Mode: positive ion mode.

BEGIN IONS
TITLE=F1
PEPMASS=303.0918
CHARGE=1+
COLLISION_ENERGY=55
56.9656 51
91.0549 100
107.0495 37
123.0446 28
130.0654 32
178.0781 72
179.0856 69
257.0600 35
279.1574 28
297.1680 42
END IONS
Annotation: By mass alone: 130.0654 C9H8N+, 123.0446 C7H7O2+, 107.0495 C7H7O+, 91.0549 C7H7+. Retention 6.5 min.

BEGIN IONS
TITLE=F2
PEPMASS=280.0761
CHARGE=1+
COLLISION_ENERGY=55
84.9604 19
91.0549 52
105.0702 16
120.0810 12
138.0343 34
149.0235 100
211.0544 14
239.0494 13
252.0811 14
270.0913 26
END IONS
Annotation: Losses from the precursor: CO to 252.0811. By mass alone: 149.0235 C8H5O3+, 120.0810 C8H10N+, 105.0702 C8H9+, 91.0549 C7H7+. Retention 6.5 min.

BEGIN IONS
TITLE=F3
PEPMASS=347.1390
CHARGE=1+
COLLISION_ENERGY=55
81.0705 10 C6H9+
84.0815 7 C5H10N+
91.0550 6 C7H7+
108.0449 22 C6H6NO+
126.0553 15 C6H8NO2+
130.0653 9 C9H8N+
145.0497 7
178.0778 48 C14H10+•
179.0858 100 C14H11+ loss of C7H8N2O3
180.0894 9
END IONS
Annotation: Best ion formula, uncertain: C21H19N2O3+. Class: Fluorenes. Confidence 0.59. Retention 6.5 min.

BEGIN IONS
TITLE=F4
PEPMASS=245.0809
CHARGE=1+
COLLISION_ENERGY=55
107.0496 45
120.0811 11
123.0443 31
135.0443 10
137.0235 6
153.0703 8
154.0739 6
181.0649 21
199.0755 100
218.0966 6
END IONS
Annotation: Losses from the precursor: CH2O2 to 199.0755, CH2O2 + H2O to 181.0649. By mass alone: 137.0235 C7H5O3+, 123.0443 C7H7O2+, 107.0496 C7H7O+. Retention 6.5 min.

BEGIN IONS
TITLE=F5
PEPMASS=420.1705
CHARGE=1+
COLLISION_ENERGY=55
70.0660 3
84.0815 3
130.0658 2
154.0653 6 C11H8N+
178.0779 58 C14H10+•
179.0858 100 C14H11+
180.0889 8
181.0762 54 C12H9N2+
182.0797 3
END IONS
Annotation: Best ion formula, uncertain: C27H22N3O2+. Confidence 0.55. Retention 6.5 min.
Chance of each structure for C27H21N3O2 [M+H]+: 12% N#Cc1ccc2[nH]cc(C=CCNC(=O)OCC3c4ccccc4-c4ccccc43)c2c1; 88% none of these

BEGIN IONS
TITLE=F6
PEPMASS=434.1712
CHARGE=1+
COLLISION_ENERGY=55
70.0659 3
138.1026 5 C7H12N3+
178.0779 51 C14H10+•
179.0857 100 C14H11+
180.0890 7
184.1082 13 C8H14N3O2+
212.1031 6 C9H14N3O3+
END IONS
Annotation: Best ion formula, uncertain: C24H24N3O5+. Confidence 0.57. Retention 6.5 min.

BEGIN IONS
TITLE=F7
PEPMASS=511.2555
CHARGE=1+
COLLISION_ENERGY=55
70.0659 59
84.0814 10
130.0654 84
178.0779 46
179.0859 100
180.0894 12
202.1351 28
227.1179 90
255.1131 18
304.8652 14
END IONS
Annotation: By mass alone: 130.0654 C9H8N+, 84.0814 C5H10N+, 70.0659 C4H8N+. Retention 6.6 min.

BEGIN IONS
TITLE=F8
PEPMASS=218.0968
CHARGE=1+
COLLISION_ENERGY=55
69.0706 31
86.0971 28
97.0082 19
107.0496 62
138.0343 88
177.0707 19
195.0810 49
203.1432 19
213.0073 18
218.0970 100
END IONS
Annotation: By mass alone: 86.0971 C5H12N+, 69.0706 C5H9+. Retention 6.6 min.

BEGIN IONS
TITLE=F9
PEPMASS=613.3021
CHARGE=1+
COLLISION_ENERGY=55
70.0659 67 C4H8N+
84.0815 16 C5H10N+
120.0812 21 C8H10N+
129.1026 4
130.0865 6 C6H12NO2+
147.1129 4
178.0779 28 C14H10+•
179.0858 100 C14H11+
180.0892 8
END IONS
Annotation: Best ion formula, uncertain: C35H41N4O6+. Confidence 0.83. Retention 6.6 min.

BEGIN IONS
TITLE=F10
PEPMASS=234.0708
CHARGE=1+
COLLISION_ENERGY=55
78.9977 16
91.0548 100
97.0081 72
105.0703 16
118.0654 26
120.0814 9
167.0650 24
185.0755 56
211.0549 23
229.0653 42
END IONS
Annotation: By mass alone: 120.0814 C8H10N+, 118.0654 C8H8N+, 105.0703 C8H9+, 91.0548 C7H7+. Retention 6.6 min.

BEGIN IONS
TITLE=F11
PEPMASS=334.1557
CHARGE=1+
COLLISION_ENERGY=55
91.0548 22 C7H7+
95.0609 33 C5H7N2+
112.0873 11 C5H10N3+
130.0653 24 C9H8N+
178.0780 42 C14H10+•
179.0858 100 C14H11+ loss of C6H9N3O2
180.0891 7
197.0878 14
293.1240 5
329.1458 5
END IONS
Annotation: Best ion formula, uncertain: C20H20N3O2+. Confidence 0.66. Retention 6.6 min.
Chance of each structure for C20H19N3O2 [M+H]+: 45% O=C(NCCc1cnc[nH]1)OCC1c2ccccc2-c2ccccc21; 55% none of these

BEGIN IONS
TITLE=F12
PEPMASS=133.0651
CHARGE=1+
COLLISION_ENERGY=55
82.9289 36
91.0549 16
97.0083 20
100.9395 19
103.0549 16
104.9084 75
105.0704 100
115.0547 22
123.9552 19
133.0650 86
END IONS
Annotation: Losses from the precursor: CO to 105.0704. By mass alone: 115.0547 C9H7+, 105.0704 C8H9+, 103.0549 C8H7+, 91.0549 C7H7+. The spectrum may be mixed. Retention 6.6 min.

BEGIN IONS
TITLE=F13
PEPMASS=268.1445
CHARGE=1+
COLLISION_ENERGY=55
144.0810 35 C10H10N+ loss of C6H8N2O
168.0813 9 C12H10N+ loss of C4H8N2O
170.0965 10 C12H12N+ loss of C4H6N2O
179.0856 10 C14H11+ loss of C2H7N3O
182.0966 12 C13H12N+ loss of C3H6N2O
194.0967 35 C14H12N+ loss of C2H6N2O
197.1075 9 C13H13N2+ loss of C3H5NO
222.0918 10 C15H12NO+ loss of CH6N2
223.1231 14 C15H15N2+ loss of CH3NO
251.1180 100 C16H15N2O+ loss of NH3
END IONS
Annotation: C16H18N3O+; most likely C16H17N3O as [M+H]+. No structure assigned. Confidence 0.73. Retention 6.6 min.
Chance of each structure for C16H17N3O [M+H]+: 5% NC(=O)C1=CN2CCc3c([nH]c4ccccc34)C2CC1 (in silico); 5% CN1CC(C(N)=O)=CC2c3cccc4[nH]cc(c34)CC21; 90% none of these

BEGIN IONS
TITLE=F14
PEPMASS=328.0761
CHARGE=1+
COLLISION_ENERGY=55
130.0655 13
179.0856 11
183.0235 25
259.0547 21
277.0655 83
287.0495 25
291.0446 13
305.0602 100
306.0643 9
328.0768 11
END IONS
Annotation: By mass alone: 130.0655 C9H8N+. Retention 6.6 min.

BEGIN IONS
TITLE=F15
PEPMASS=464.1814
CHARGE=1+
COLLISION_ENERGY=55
70.0659 7 C4H8N+
84.0815 4
130.0655 3
178.0779 47 C14H10+•
179.0858 100 C14H11+
180.0892 9
196.1082 10 C9H14N3O2+
202.0610 8 C10H8N3O2+
242.1137 5 C10H16N3O4+
304.8633 4
END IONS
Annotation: Best ion formula, uncertain: C25H26N3O6+. Confidence 0.58. Retention 6.6 min.

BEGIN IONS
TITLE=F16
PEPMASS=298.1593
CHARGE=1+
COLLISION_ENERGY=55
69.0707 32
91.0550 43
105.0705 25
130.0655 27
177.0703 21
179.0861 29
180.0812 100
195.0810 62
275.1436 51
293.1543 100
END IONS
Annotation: By mass alone: 105.0705 C8H9+, 91.0550 C7H7+, 69.0707 C5H9+. Retention 6.6 min.

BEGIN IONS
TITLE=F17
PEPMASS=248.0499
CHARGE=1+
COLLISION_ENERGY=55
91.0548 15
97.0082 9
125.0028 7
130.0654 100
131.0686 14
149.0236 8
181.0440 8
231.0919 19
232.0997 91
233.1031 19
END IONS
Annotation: By mass alone: 130.0654 C9H8N+, 91.0548 C7H7+. The spectrum may be mixed. Retention 6.6 min.

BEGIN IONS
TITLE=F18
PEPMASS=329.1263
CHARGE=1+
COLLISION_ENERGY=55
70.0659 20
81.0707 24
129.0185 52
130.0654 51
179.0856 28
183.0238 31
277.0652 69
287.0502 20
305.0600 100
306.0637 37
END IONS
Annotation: By mass alone: 130.0654 C9H8N+, 129.0185 C5H5O4+, 81.0707 C6H9+, 70.0659 C4H8N+. Retention 6.6 min.

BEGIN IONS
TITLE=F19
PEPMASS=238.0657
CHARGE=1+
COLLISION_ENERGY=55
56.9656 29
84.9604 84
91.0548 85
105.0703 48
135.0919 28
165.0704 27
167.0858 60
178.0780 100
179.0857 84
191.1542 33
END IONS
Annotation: By mass alone: 135.0919 C8H11N2+, 105.0703 C8H9+, 91.0548 C7H7+. Retention 6.6 min.

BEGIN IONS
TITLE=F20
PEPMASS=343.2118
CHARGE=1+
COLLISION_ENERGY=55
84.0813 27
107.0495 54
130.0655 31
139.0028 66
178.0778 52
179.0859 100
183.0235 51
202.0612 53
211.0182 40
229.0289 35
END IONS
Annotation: By mass alone: 130.0655 C9H8N+, 107.0495 C7H7O+, 84.0813 C5H10N+. Retention 6.7 min.

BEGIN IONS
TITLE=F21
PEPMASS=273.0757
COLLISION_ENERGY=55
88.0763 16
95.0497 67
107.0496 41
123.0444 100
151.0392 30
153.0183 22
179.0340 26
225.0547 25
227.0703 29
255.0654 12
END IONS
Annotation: Losses from the precursor: H2O to 255.0654, CH2O2 to 227.0703. By mass alone: 151.0392 C8H7O3+, 123.0444 C7H7O2+, 107.0496 C7H7O+, 95.0497 C6H7O+, 88.0763 C4H10NO+. Retention 6.7 min.

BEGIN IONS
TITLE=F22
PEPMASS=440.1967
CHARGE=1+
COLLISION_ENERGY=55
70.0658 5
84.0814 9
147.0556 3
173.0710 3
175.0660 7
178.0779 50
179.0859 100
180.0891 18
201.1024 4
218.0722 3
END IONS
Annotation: By mass alone: 84.0814 C5H10N+, 70.0658 C4H8N+. Retention 6.7 min.

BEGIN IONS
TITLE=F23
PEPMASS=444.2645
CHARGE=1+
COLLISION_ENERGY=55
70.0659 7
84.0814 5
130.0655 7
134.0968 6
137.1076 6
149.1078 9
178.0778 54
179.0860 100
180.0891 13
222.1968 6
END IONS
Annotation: By mass alone: 149.1078 C9H13N2+, 137.1076 C8H13N2+, 134.0968 C9H12N+, 130.0655 C9H8N+, 84.0814 C5H10N+. Retention 6.7 min.

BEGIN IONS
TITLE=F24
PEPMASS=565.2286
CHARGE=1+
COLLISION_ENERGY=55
70.0659 89 C4H8N+
84.0814 5 C5H10N+
86.0606 8 C4H8NO+
127.0868 5 C6H11N2O+
130.0655 3
178.0779 47 C14H10+•
179.0858 100 C14H11+
180.0893 11
189.0868 6 C7H13N2O4+
206.7839 3
END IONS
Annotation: Best ion formula, uncertain: C29H33N4O8+. Confidence 0.78. Retention 6.7 min.

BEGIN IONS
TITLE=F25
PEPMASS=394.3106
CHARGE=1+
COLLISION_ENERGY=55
81.0705 7 C6H9+
84.0813 7 C5H10N+
98.0969 42 C6H12N+
130.0650 8 C9H8N+
133.1012 9 C10H13+
178.0779 43 C14H10+•
179.0861 55 C14H11+
180.0890 6
304.8636 7
394.3107 100 C27H40NO+ precursor
END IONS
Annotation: C27H40NO+; most likely C27H39NO as [M+H]+. No structure assigned. Confidence 0.78. Retention 6.7 min.

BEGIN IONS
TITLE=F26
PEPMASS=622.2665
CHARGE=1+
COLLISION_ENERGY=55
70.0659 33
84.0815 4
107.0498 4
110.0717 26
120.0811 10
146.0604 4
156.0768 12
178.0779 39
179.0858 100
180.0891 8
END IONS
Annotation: By mass alone: 120.0811 C8H10N+, 110.0717 C5H8N3+, 70.0659 C4H8N+. Retention 6.7 min.

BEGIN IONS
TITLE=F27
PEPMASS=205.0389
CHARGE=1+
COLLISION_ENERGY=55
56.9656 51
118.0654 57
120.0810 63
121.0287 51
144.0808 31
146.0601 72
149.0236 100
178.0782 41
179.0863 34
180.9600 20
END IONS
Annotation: By mass alone: 149.0236 C8H5O3+. The spectrum may be mixed. Retention 6.7 min.

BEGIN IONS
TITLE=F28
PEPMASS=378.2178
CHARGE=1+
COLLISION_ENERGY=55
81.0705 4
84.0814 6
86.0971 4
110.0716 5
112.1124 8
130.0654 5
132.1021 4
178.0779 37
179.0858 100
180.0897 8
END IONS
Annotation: Formula candidates: C23H28N3O2+, score 0.89. The first would be C23H27N3O2 as [M+H]+. If C23H28N3O2+: peaks explained: 179.0858 C14H11+, 130.0654 C9H8N+, 112.1124 C7H14N+, 110.0716 C5H8N3+, 84.0814 C5H10N+, 81.0705 C6H9+. Retention 6.8 min.

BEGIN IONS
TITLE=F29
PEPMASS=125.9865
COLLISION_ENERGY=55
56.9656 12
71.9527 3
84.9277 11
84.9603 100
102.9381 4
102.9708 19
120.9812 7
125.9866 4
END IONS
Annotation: Reads as calcium adduct ion (CaC3H4NO2+). Confidence 0.65. Retention 6.8 min.

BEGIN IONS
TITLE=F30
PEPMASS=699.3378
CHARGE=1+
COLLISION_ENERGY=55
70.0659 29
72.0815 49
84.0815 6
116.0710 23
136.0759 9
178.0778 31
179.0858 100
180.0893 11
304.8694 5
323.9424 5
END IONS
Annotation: By mass alone: 136.0759 C8H10NO+, 116.0710 C5H10NO2+, 84.0815 C5H10N+, 72.0815 C4H10N+, 70.0659 C4H8N+. Retention 6.8 min.

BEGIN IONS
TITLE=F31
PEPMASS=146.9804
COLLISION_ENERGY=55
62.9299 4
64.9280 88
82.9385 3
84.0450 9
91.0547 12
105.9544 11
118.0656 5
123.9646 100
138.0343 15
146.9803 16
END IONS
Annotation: Likely inorganic or metal-containing ion. Confidence 0.80. Retention 6.8 min.

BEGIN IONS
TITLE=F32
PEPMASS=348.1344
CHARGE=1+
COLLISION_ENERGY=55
81.0454 28 C4H5N2+
108.0561 14 C5H6N3+
109.0400 9 C5H5N2O+
126.0665 12 C5H8N3O+
130.0656 5 C9H8N+
178.0779 50 C14H10+•
179.0858 100 C14H11+ loss of C6H7N3O3
180.0893 7
202.8407 11
304.8721 8
END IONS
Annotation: Best ion formula, uncertain: C20H18N3O3+. Confidence 0.65. Retention 6.8 min.

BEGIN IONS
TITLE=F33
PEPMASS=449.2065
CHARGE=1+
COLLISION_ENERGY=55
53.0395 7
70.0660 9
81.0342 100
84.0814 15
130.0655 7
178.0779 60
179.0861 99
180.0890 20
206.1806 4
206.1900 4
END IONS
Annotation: By mass alone: 130.0655 C9H8N+, 84.0814 C5H10N+, 81.0342 C5H5O+. Retention 6.8 min.

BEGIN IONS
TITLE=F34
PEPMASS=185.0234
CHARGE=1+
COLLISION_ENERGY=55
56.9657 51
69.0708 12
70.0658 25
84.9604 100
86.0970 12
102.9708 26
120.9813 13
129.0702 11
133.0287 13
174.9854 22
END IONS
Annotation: Unassigned. Retention 6.8 min.

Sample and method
Species: Bacteroides thetaiotaomicron
Instrument: Thermo Q-Exactive HF
Material: microbial cells
Time: 24 h
Strain: ATCC 29148
Method: Fmoc-derivatization-LC-HRMS
Treatment: 13C-labelled inulin tracer
Sample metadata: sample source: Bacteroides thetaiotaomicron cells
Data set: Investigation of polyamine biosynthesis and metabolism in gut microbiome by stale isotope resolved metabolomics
